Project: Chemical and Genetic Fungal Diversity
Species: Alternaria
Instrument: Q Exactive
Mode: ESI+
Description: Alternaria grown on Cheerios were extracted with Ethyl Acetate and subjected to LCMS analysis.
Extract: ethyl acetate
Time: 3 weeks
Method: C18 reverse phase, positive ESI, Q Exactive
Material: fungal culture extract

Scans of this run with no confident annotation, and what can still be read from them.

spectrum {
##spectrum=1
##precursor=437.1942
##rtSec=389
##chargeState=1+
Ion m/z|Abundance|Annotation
437.1939|5410|C26H29O6+ precursor
365.1732|692|C23H25O4+ (loss of C3H4O2)
275.0904|819|C15H15O5+ (loss of C11H14O)
231.0644|450|C13H11O4+
163.1111|3682|C11H15O+
145.1006|445|C11H13+
121.1007|574|C9H13+
121.0644|2054|C8H9O+
107.0851|506|C8H11+
107.0488|4502|C7H7O+
95.0488|565|C6H7O+
93.0696|868|C7H9+
79.0540|529|C6H7+
70.0730|332|
69.0697|10000|C5H9+
55.0180|394|
}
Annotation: Ion formula probably C26H29O6+. Estimated probability 0.56.

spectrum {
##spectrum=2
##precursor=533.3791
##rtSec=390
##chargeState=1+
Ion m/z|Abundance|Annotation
533.3788|10000|C30H54NaO6+ precursor
515.3669|251|
514.3577|96|
448.3094|64|
447.3062|432|C25H44NaO5+ (loss of C5H10O)
378.2327|58|
347.2565|51|C22H35O3+ (loss of C8H19NaO3)
337.2698|82|C19H38NaO3+ (loss of C11H16O3)
163.1113|182|C11H15O+
121.1008|84|C9H13+
69.0697|162|C5H9+
}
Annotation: Ion formula probably C30H54NaO6+. Estimated probability 0.68.
Structure candidates for C30H54O6 [M+Na]+, most likely first: ekeberin D4, CC(=CCCC=C(C)CCC(O)C1(C)CCC(C(C)(C)O)O1)CCC(O)C1(C)CCC(C(C)(C)O)O1: 0.11; other: 0.89

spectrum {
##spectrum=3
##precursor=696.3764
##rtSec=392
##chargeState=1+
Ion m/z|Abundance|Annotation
359.2049|636|C18H31O7+
341.1944|753|C18H29O6+
243.1217|1794|C12H19O5+
225.1113|311|
187.0594|442|C8H11O5+
183.1010|397|
127.0385|3132|C6H7O3+
109.0280|1010|C6H5O2+
100.0834|376|
99.0801|10000|C6H11O+
97.0281|2588|C5H5O2+
81.0332|619|C5H5O+
71.0853|4436|C5H11+
69.0333|671|C4H5O+
}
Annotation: Likely formula C32H54O15 ([M+NH4]+, ion C32H58NO15+). Estimated probability 0.83.

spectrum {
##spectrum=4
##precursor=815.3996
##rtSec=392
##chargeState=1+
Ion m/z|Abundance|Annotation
815.3996|10000|C38H64NaO17+ precursor
755.3777|919|C36H60NaO15+ (loss of C2H4O2)
699.3160|772|C32H52NaO15+ (loss of C6H12O2)
441.2079|341|C20H34NaO9+
415.1920|295|C18H32NaO9+
397.1817|471|C18H30NaO8+
145.0491|519|C6H9O4+
127.0385|1140|C6H7O3+
115.0750|1647|C6H11O2+
109.0281|433|C6H5O2+
99.0801|3250|C6H11O+
99.0438|368|C5H7O2+
97.0646|373|C6H9O+
97.0281|789|C5H5O2+
81.0332|392|C5H5O+
71.0854|2385|C5H11+
69.0697|1293|C5H9+
69.0334|717|C4H5O+
}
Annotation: Likely formula C38H64O17 ([M+Na]+, ion C38H64NaO17+). This ion alone may not settle the call. Estimated probability 0.75.

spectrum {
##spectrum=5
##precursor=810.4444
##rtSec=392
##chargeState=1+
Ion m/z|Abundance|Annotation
285.1322|1195|C14H21O6+
261.1322|1417|C12H21O6+
259.1167|1296|C12H19O6+
243.1217|1720|C12H19O5+
145.0490|449|C6H9O4+
127.0385|2566|C6H7O3+
116.0782|337|
115.0749|9077|C6H11O2+
109.0280|998|C6H5O2+
100.0834|351|
99.0801|10000|C6H11O+
97.0645|789|C6H9O+
97.0281|643|C5H5O2+
85.0281|371|
81.0332|543|C5H5O+
71.0853|4285|C5H11+
69.0697|2382|C5H9+
69.0333|621|C4H5O+
}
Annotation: Likely formula C38H64O17 ([M+NH4]+, ion C38H68NO17+). Class: Saccharolipids. Estimated probability 0.80.

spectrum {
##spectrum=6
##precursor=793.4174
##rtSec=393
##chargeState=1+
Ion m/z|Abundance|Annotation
285.1324|943|C14H21O6+
261.1323|1244|C12H21O6+
259.1167|794|C12H19O6+
243.1217|1670|C12H19O5+
145.0490|450|C6H9O4+
127.0385|2576|C6H7O3+
116.0782|330|
115.0750|8394|C6H11O2+
109.0281|839|C6H5O2+
100.0835|377|
99.0801|10000|C6H11O+
99.0438|340|
97.0645|861|C6H9O+
97.0281|531|C5H5O2+
81.0332|587|C5H5O+
71.0854|4331|C5H11+
69.0697|2108|C5H9+
69.0333|693|C4H5O+
}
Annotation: Ion formula probably C38H65O17+. This ion alone may not settle the call. Estimated probability 0.69.

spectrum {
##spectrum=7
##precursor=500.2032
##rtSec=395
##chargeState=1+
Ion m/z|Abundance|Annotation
459.1762|2157|C26H28NaO6+ (loss of C2H3N)
297.0690|1135|
296.0644|10000|C15H13NaO5+•
59.0492|1077|C3H7O+
}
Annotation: Ion formula probably C28H31NNaO6+. This ion alone may not settle the call. Estimated probability 0.62.

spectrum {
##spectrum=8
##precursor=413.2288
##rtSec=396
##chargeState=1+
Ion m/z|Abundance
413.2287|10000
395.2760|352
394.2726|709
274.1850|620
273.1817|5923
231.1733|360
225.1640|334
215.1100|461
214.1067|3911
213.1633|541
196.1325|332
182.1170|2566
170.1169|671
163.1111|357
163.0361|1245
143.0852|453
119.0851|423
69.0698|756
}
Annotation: The ion is C23H34NaO5+. This scan alone may not settle the call.

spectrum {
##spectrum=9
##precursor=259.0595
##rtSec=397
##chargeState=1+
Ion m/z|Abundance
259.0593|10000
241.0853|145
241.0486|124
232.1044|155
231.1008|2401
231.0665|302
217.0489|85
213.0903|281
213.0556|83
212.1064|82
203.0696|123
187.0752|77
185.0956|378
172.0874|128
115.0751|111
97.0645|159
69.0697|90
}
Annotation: Likely formula C14H10O5 ([M+H]+, ion C14H11O5+).

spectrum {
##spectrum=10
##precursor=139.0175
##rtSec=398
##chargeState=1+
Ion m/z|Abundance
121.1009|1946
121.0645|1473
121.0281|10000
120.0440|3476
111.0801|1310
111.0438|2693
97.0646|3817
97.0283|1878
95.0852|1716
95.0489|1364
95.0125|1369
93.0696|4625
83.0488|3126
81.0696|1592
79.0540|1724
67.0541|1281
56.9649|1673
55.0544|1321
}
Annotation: Reads as calcium adduct ion (CaC4H7N2O+). This scan alone may not settle the call. Estimated probability 0.77.

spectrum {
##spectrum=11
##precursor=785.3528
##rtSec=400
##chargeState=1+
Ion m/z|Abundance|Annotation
785.3522|10000|C36H58NaO17+ precursor
725.3310|696|C34H54NaO15+ (loss of C2H4O2)
683.3212|1041|C32H52NaO14+ (loss of C4H6O3)
669.2702|521|C30H46NaO15+ (loss of C6H12O2)
567.2386|534|C26H40NaO12+
367.1346|481|C16H24NaO8+
184.0728|1597|C9H12O4+•
145.0491|617|C6H9O4+
127.0386|2096|C6H7O3+
109.0281|978|C6H5O2+
100.0835|385|
99.0801|5469|C6H11O+
99.0437|460|C5H7O2+
97.0281|1493|C5H5O2+
85.0281|580|C4H5O2+
81.0333|812|C5H5O+
71.0854|4194|C5H11+
69.0334|1014|C4H5O+
}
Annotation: Likely formula C36H58O17 ([M+Na]+, ion C36H58NaO17+). Estimated probability 0.79.

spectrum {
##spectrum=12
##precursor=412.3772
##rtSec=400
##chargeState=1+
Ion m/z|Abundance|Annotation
412.3767|10000|C25H50NO3+ precursor
394.2732|889|
313.2920|884|
312.2886|7778|C19H38NO2+ (loss of C6H12O)
272.2577|1594|C16H34NO2+ (loss of C9H16O)
271.2047|2844|
270.1930|798|
269.1892|1349|
255.2310|4832|C16H31O2+ (loss of C9H19NO)
253.1944|2213|
214.1067|3828|
213.1633|632|C16H21+ (loss of C9H29NO3)
182.1170|2593|C10H16NO2+
157.1007|761|C12H13+
102.0891|1389|
85.0628|792|
62.0621|635|
62.0585|981|
}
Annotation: Likely formula C25H49NO3 ([M+H]+, ion C25H50NO3+). Class: Fatty Acyls. This scan alone may not settle the call. Estimated probability 0.84.
Structure candidates for C25H49NO3 [M+H]+, most likely first: CCCCCCCCCCCCCC(=O)OCCN1C(C)(C)CC(O)CC1(C)C (in silico): 0.16; other: 0.84

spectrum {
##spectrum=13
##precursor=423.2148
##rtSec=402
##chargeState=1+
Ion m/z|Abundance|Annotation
423.2144|6914|C26H31O5+ precursor
260.0989|1089|
259.0955|10000|C15H15O4+ (loss of C11H16O)
241.0850|2444|C15H13O3+ (loss of C11H18O2)
231.1007|1801|C14H15O3+ (loss of C12H16O2)
215.1055|306|
214.0976|541|
213.0902|1071|C14H13O2+
185.0955|1808|C13H13O+
109.1009|306|
}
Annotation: Ion formula probably C26H31O5+. This ion alone may not settle the call. Estimated probability 0.62.

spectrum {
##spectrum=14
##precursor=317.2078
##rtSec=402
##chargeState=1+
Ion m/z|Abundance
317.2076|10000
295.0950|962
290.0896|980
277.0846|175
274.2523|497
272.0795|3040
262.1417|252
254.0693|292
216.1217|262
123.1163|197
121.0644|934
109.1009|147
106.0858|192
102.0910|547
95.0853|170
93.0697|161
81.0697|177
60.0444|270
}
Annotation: Ion formula probably C18H30NaO3+. This scan alone may not settle the call.

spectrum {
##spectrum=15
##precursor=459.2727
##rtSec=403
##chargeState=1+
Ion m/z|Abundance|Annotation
323.1630|401|
309.2048|501|C18H29O4+ (loss of C9H10O2)
235.1320|547|C14H19O3+
192.1094|781|
191.1060|10000|C12H15O2+
173.0955|1506|C12H13O+
135.0800|2993|C9H11O+
}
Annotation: Likely CCCCOCCOCC(O)COc1ccc(C(C)(C)c2ccc(OCC3CO3)cc2)cc1 (C27H38O6, [M+H]+). Class: Benzene and substituted derivatives. Estimated probability 0.71.
Structure candidates for C27H38O6 [M+H]+, most likely first: CCCCOCCOCC(O)COc1ccc(C(C)(C)c2ccc(OCC3CO3)cc2)cc1: 0.71; other: 0.29

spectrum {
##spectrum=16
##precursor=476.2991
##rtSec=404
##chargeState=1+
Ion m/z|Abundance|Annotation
323.1631|484|
309.2049|685|C18H29O4+ (loss of C9H13NO2)
192.1094|720|
191.1060|10000|C12H15O2+
173.0956|1112|C12H13O+
135.0800|2234|C9H11O+
}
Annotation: Likely CCCCOCCOCC(O)COc1ccc(C(C)(C)c2ccc(OCC3CO3)cc2)cc1 (C27H38O6, [M+NH4]+). Class: Benzene and substituted derivatives. Estimated probability 0.78.
Structure candidates for C27H38O6 [M+NH4]+, most likely first: CCCCOCCOCC(O)COc1ccc(C(C)(C)c2ccc(OCC3CO3)cc2)cc1: 0.78; other: 0.22

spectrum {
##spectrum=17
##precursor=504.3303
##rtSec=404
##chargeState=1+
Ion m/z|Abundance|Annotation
463.2055|931|
323.1625|516|
309.2074|388|
299.0867|738|
226.1129|444|
225.1089|2693|
219.1003|429|C13H15O3+
191.1062|10000|C12H15O2+
173.0957|1351|C12H13O+
163.1111|1227|C11H15O+
161.0959|388|
135.0801|2267|C9H11O+
121.1007|1235|C9H13+
107.0852|466|C8H11+
105.0696|440|C8H9+
95.0853|875|C7H11+
93.0699|500|C7H9+
69.0697|1509|C5H9+
}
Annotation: Ion formula probably C29H46NO6+. Estimated probability 0.68.

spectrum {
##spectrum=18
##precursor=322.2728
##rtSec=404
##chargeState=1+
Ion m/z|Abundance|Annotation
322.2731|929|C20H36NO2+ precursor
261.2205|355|
191.1061|564|
173.0956|1265|C12H13O+ (loss of C8H23NO)
135.1164|386|
121.1008|608|C9H13+
109.1009|575|C8H13+
107.0852|491|C8H11+
95.0853|989|C7H11+
93.0696|598|C7H9+
81.0697|987|C6H9+
67.0542|760|C5H7+
62.0601|10000|C2H8NO+
}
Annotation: A weak lead: NAE 18:3, C20H35NO2, [M+H]+. Estimated probability 0.97.

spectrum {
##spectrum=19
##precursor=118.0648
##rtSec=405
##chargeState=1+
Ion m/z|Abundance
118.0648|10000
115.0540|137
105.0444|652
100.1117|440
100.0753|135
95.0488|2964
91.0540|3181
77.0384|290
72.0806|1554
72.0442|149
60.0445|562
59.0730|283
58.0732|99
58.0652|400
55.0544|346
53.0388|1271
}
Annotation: The ion is C8H8N+.

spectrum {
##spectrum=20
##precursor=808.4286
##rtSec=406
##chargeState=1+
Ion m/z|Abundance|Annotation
355.1740|376|
285.1324|870|C14H21O6+
257.1013|358|
243.1219|1639|C12H19O5+
131.0700|433|C6H11O3+
127.0386|2029|C6H7O3+
114.0626|325|
113.0594|10000|C6H9O2+
109.0282|905|C6H5O2+
99.0802|7910|C6H11O+
97.0282|608|C5H5O2+
85.0646|5713|C5H9O+
81.0333|450|C5H5O+
71.0854|3745|C5H11+
69.0334|307|
}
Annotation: Ion formula probably C38H66NO17+. Estimated probability 0.63.

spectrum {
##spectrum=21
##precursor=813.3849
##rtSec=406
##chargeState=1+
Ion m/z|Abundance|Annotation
813.3840|10000|C38H62NaO17+ precursor
753.3621|984|C36H58NaO15+ (loss of C2H4O2)
697.3005|889|C32H50NaO15+ (loss of C6H12O2)
683.3205|327|C32H52NaO14+ (loss of C6H10O3)
413.1774|444|C18H30NaO9+
395.1661|851|C18H28NaO8+
153.0517|601|C6H10NaO3+
145.0491|481|C6H9O4+
127.0386|1310|C6H7O3+
113.0593|2290|C6H9O2+
109.0281|611|C6H5O2+
99.0802|4250|C6H11O+
99.0437|359|C5H7O2+
97.0282|1028|C5H5O2+
85.0645|2581|C5H9O+
81.0333|484|C5H5O+
71.0854|3389|C5H11+
69.0334|774|C4H5O+
}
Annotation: Likely formula C38H62O17 ([M+Na]+, ion C38H62NaO17+). Estimated probability 0.73.

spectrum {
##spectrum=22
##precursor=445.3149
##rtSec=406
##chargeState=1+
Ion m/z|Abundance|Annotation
427.1010|7256|
409.2945|3877|C24H41O5+ (loss of 2 H2O)
281.0775|2268|
263.2361|2157|C18H31O+ (loss of C6H14O6)
245.2258|1626|
165.0753|2939|C6H13O5+
147.0648|3777|C6H11O4+
129.0543|9731|C6H9O3+
111.0437|3223|C6H7O2+
109.1009|2131|C8H13+
99.0438|2937|C5H7O2+
95.0853|3210|C7H11+
85.0282|1896|C4H5O2+
83.0489|3848|C5H7O+
81.0697|3538|C6H9+
69.0698|3215|C5H9+
69.0334|10000|C4H5O+
67.0542|2144|C5H7+
}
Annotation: A weak lead: FA 18:2 ester of mannitol, C24H44O7, [M+H]+. Estimated probability 0.51.

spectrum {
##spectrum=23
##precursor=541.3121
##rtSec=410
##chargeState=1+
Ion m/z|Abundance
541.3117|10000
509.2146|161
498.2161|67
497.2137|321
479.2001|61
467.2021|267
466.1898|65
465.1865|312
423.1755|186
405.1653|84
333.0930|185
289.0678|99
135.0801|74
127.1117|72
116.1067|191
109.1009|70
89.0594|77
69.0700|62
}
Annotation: The ion is C30H46NaO7+. This scan alone may not settle the call.

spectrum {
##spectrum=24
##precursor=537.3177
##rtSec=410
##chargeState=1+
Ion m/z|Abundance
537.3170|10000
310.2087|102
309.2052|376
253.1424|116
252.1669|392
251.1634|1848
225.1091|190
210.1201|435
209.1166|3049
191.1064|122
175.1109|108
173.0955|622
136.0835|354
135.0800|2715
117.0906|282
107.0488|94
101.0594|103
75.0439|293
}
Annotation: Fragments with one fitting formula: 135.0800 C9H11O+, 117.0906 C6H13O2+, 75.0439 C3H7O2+.

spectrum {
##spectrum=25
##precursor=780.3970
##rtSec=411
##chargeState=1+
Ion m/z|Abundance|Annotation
762.4365|1663|
562.2822|2347|
544.2714|1313|
327.1426|633|C16H23O7+
285.1323|2389|C14H21O6+
243.1220|759|C12H19O5+
187.0595|3738|C8H11O5+
159.1011|682|C8H15O3+
141.0906|3909|C8H13O2+
127.0386|3962|C6H7O3+
109.0281|2959|C6H5O2+
99.0801|10000|C6H11O+
99.0438|576|C5H7O2+
97.0281|907|C5H5O2+
85.0282|849|C4H5O2+
81.0333|1499|C5H5O+
71.0854|4797|C5H11+
69.0333|664|C4H5O+
}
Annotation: Ion formula probably C36H62NO17+. Estimated probability 0.56.
